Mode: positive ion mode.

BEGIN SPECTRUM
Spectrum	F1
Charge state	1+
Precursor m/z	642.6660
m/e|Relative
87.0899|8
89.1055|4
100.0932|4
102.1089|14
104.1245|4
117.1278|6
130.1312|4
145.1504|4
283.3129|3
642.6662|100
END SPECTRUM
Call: Fragments with one fitting formula: 117.1278 C7H17O+. No confident formula. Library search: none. Observed at 11.9 min. Collision energy 35.

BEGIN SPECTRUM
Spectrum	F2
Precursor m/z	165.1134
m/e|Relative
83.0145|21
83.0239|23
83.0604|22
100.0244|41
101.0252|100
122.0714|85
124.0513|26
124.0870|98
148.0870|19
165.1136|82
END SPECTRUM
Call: Best ion formula, uncertain: C8H13N4+. (p = 0.84). Observed at 12.1 min. Collision energy 35.
Annotated peaks: 165.1136: precursor; 148.0870: C8H10N3+ (NH3 lost); 124.0870: C6H10N3+ (C2H3N lost); 122.0714: C6H8N3+ (C2H5N lost); 83.0604: C4H7N2+ (C4H6N2 lost)

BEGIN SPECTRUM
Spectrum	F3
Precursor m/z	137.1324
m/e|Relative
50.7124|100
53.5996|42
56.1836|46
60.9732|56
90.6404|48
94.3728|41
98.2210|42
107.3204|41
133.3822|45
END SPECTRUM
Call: Ion formula C10H17+; adduct and structure open. A better scan would help confirm this. Much of the strong signal is not assigned to this ion. Observed at 14.9 min. Collision energy 35.

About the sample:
Organism or sample type: Homo sapiens
Acquired on: Thermo Orbitrap Fusion Lumos Tribrid
Sample metadata: material: pre-infusion CD19 CAR-T cells; method: reversed-phase positive mode; clinical group: leukemia; sample source: CAR-T cells; outcome: Long term responders
Project: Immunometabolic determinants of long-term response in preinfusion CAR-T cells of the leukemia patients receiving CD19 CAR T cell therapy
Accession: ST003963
